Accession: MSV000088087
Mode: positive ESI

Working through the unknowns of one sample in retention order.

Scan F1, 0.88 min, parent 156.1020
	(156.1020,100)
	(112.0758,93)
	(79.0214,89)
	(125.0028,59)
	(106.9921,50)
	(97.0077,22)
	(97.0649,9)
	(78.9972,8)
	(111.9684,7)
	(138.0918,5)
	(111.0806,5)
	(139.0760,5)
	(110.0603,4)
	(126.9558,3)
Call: Composition C8H14NO2+; not identified further. Much of the strong signal is not assigned to this ion.

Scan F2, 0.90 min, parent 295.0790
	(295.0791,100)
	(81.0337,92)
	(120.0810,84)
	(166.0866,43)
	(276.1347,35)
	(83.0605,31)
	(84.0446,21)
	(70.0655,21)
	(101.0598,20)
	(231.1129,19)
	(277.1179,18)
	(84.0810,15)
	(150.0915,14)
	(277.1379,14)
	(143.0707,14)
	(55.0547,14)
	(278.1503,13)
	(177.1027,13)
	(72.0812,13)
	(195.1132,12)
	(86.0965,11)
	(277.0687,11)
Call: Ranked ion formulas (unconfirmed): C10H19N2O4S2+ (77% of fragment height). Losses from the precursor: H2O to 277.0687. Fragments with one fitting formula: 143.0707 C7H11O3+, 120.0810 C8H10N+, 101.0598 C5H9O2+, 86.0965 C5H12N+, 84.0810 C5H10N+, 84.0446 C4H6NO+, 83.0605 C4H7N2+, 81.0337 C5H5O+, 72.0812 C4H10N+, 70.0655 C4H8N+, 55.0547 C4H7+. Commonly read as 120.0810 (phenylalanine immonium), 84.0810 (lysine or pipecolate immonium), 84.0446 (glutamate or glutamine fragment), though other structures fit.

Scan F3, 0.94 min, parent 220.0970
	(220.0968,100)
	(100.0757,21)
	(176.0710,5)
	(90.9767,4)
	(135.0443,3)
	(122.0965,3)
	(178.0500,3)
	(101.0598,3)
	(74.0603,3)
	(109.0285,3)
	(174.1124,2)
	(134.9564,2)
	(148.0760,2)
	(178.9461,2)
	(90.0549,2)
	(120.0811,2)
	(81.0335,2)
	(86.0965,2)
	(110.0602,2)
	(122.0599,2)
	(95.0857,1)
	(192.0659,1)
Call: Ion formula probably C12H14NO3+. (p = 0.86).
Peaks:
220.0968 = precursor
192.0659 = C10H10NO3+ (loss of C2H4)
178.0500 = C9H8NO3+ (loss of C3H6)
176.0710 = C10H10NO2+ (loss of C2H4O)
148.0760 = C9H10NO+ (loss of C3H4O2)
135.0443 = C8H7O2+ (loss of C4H7NO)
122.0965 = C8H12N+ (loss of C4H2O3)
122.0599 = C7H8NO+ (loss of C5H6O2)
120.0811 = C8H10N+
110.0602 = C6H8NO+
109.0285 = C6H5O2+
101.0598 = C5H9O2+
100.0757 = C5H10NO+
95.0857 = C7H11+
90.0549 = C3H8NO2+
81.0335 = C5H5O+
74.0603 = C3H8NO+

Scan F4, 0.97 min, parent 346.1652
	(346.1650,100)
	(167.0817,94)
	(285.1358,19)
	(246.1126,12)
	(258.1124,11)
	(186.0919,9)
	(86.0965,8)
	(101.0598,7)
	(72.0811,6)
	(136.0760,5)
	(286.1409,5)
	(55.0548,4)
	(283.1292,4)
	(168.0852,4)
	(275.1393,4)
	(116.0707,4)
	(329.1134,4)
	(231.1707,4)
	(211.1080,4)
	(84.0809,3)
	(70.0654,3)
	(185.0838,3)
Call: Ion formula probably C19H24NO5+. A better scan would help confirm this.

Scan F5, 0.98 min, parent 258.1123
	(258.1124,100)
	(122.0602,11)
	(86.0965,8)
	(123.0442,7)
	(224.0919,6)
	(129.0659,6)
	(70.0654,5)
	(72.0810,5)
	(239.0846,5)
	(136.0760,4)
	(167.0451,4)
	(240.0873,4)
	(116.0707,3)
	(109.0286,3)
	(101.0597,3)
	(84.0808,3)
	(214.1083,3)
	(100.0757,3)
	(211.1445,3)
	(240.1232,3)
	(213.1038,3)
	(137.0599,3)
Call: Ion formula probably C15H16NO3+. (p = 0.86).
Peaks:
258.1124 = precursor
137.0599 = C8H9O2+
136.0760 = C8H10NO+
123.0442 = C7H7O2+
122.0602 = C7H8NO+
116.0707 = C5H10NO2+
109.0286 = C6H5O2+
101.0597 = C5H9O2+
100.0757 = C5H10NO+
84.0808 = C5H10N+
72.0810 = C4H10N+
70.0654 = C4H8N+

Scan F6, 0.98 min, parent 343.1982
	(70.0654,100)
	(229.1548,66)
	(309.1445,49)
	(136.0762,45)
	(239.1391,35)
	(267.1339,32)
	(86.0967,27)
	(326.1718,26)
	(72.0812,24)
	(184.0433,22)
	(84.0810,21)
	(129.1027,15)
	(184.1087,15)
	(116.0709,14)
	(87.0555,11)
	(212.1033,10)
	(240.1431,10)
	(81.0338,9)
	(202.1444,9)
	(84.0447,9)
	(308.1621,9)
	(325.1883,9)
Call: [M+H]+ of C15H26N4O5; a weak lead is Asn-Pro-Ile, CCC(C)C(NC(=O)C1CCCN1C(=O)C(N)CC(N)=O)C(=O)O or something close to it. (p = 0.52).
Peaks:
326.1718 = C15H24N3O5+ (loss of NH3)
325.1883 = C15H25N4O4+ (loss of H2O)
267.1339 = C13H19N2O4+ (loss of C2H8N2O)
239.1391 = C12H19N2O3+
229.1548 = C11H21N2O3+
212.1033 = C9H14N3O3+
202.1444 = C10H20NO3+
184.1087 = C8H14N3O2+
136.0762 = C8H10NO+
129.1027 = C6H13N2O+
116.0709 = C5H10NO2+
87.0555 = C3H7N2O+
86.0967 = C5H12N+
84.0810 = C5H10N+
84.0447 = C4H6NO+
81.0338 = C5H5O+
72.0812 = C4H10N+
70.0654 = C4H8N+
Ranked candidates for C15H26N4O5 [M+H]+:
0.14 Asn-Pro-Ile, CCC(C)C(NC(=O)C1CCCN1C(=O)C(N)CC(N)=O)C(=O)O
0.08 Asn-Pro-Leu, CC(C)CC(NC(=O)C1CCCN1C(=O)C(N)CC(N)=O)C(=O)O
0.78 other

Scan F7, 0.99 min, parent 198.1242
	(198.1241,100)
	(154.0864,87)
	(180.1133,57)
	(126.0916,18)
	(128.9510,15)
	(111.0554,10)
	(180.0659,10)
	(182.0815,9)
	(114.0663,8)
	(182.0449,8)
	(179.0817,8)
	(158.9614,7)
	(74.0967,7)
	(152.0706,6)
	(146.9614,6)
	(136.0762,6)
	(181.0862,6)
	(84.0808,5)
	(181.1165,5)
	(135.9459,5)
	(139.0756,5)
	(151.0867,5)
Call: Ion formula probably C9H16N3O2+. This spectrum alone may not be enough to confirm it. (p = 0.65).
Peaks:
198.1241 = precursor
180.1133 = C9H14N3O+ (loss of H2O)
154.0864 = C8H12NO2+ (loss of CH4N2)
152.0706 = C8H10NO2+ (loss of CH6N2)
151.0867 = C8H11N2O+ (loss of CH5NO)
139.0756 = C8H11O2+ (loss of CH5N3)
136.0762 = C8H10NO+ (loss of CH6N2O)
126.0916 = C7H12NO+ (loss of C2H4N2O)
114.0663 = C4H8N3O+ (loss of C5H8O)
111.0554 = C5H7N2O+ (loss of C4H9NO)
84.0808 = C5H10N+
74.0967 = C4H12N+
Ranked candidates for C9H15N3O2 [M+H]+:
0.12 O=C(O)CCCNCCc1cnc[nH]1 (in silico)
0.88 other

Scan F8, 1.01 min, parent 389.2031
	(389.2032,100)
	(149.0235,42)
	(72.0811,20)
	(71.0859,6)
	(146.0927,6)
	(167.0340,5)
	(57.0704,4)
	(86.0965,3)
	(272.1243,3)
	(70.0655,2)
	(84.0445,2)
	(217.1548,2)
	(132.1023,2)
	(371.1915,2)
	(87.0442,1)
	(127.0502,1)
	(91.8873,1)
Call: Likely formula C16H28N4O7 ([M+H]+, ion C16H29N4O7+). A better scan would help confirm this. (p = 0.86).
Peaks:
389.2032 = precursor
272.1243 = C11H18N3O5+
217.1548 = C10H21N2O3+
167.0340 = C8H7O4+
149.0235 = C8H5O3+
146.0927 = C5H12N3O2+
132.1023 = C6H14NO2+
86.0965 = C5H12N+
84.0445 = C4H6NO+
72.0811 = C4H10N+
71.0859 = C5H11+
70.0655 = C4H8N+
57.0704 = C4H9+

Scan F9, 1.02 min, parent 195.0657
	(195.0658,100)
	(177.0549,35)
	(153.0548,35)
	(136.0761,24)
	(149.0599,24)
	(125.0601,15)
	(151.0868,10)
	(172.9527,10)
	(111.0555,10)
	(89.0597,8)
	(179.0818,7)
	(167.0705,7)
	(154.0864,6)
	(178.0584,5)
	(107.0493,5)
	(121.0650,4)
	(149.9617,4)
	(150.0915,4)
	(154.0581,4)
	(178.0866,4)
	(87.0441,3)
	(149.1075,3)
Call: Likely formula C10H10O4 ([M+H]+, ion C10H11O4+). (p = 0.81).
Peaks:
195.0658 = precursor
177.0549 = C10H9O3+ (loss of H2O)
167.0705 = C9H11O3+ (loss of CO)
153.0548 = C8H9O3+ (loss of C2H2O)
149.0599 = C9H9O2+ (loss of CH2O2)
125.0601 = C7H9O2+ (loss of C3H2O2)
121.0650 = C8H9O+ (loss of C2H2O3)
107.0493 = C7H7O+ (loss of C3H4O3)
87.0441 = C4H7O2+

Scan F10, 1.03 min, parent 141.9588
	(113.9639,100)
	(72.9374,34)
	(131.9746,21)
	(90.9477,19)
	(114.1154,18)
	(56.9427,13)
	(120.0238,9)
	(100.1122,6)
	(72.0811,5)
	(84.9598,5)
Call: Reads as inorganic or metal-containing ion. (p = 0.80)

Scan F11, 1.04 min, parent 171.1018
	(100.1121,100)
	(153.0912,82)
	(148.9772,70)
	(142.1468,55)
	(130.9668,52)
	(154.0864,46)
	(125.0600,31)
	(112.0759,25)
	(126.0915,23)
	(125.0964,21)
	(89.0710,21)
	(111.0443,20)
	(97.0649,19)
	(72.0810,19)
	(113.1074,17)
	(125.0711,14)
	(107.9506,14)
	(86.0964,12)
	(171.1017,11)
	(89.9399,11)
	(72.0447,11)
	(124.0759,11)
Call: Losses from the precursor: H2O to 153.0912, CH2O2 to 125.0964, C2H6O to 125.0600. Fragments with one fitting formula: 153.0912 C9H13O2+, 126.0915 C7H12NO+, 125.0964 C8H13O+, 125.0711 C6H9N2O+, 125.0600 C7H9O2+, 124.0759 C7H10NO+, 113.1074 C6H13N2+, 112.0759 C6H10NO+, 111.0443 C6H7O2+, 97.0649 C6H9O+.

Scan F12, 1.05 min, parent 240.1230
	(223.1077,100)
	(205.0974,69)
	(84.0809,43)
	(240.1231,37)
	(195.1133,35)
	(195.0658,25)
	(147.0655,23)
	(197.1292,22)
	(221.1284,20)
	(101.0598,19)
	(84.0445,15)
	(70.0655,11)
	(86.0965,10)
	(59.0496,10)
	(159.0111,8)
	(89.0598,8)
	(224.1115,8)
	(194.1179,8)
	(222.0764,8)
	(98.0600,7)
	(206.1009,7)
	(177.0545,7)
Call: Ion formula probably C12H18NO4+. Much of the strong signal is not assigned to this ion.

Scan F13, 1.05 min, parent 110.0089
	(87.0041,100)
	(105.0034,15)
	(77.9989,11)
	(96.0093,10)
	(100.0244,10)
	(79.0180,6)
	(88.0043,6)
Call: Reads as magnesium adduct ion (MgC3H4NO2+). (p = 0.94)

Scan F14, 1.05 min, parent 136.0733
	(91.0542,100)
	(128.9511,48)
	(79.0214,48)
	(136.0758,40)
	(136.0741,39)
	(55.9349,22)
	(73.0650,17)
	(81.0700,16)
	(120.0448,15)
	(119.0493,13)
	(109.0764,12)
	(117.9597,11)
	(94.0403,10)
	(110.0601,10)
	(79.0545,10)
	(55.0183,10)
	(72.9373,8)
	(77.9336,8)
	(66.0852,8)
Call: Composition C8H10NO+; not identified further.

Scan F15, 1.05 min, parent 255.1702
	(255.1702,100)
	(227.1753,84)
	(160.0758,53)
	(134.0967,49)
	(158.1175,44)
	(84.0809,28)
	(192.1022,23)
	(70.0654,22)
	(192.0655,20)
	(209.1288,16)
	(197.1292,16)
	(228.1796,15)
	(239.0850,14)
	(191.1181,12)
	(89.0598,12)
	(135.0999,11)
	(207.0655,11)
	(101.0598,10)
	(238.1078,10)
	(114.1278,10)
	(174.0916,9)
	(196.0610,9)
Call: Ion formula probably C13H23N2O3+. Class: Carboxylic acids and derivatives. (p = 0.76).
Peaks:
255.1702 = precursor
227.1753 = C12H23N2O2+ (loss of CO)
209.1288 = C11H17N2O2+ (loss of C2H6O)
197.1292 = C10H17N2O2+ (loss of C3H6O)
192.1022 = C11H14NO2+ (loss of C2H9NO)
191.1181 = C11H15N2O+ (loss of C2H8O2)
174.0916 = C11H12NO+ (loss of C2H11NO2)
160.0758 = C10H10NO+ (loss of C3H13NO2)
158.1175 = C8H16NO2+ (loss of C5H7NO)
134.0967 = C9H12N+
114.1278 = C7H16N+
101.0598 = C5H9O2+
84.0809 = C5H10N+
70.0654 = C4H8N+
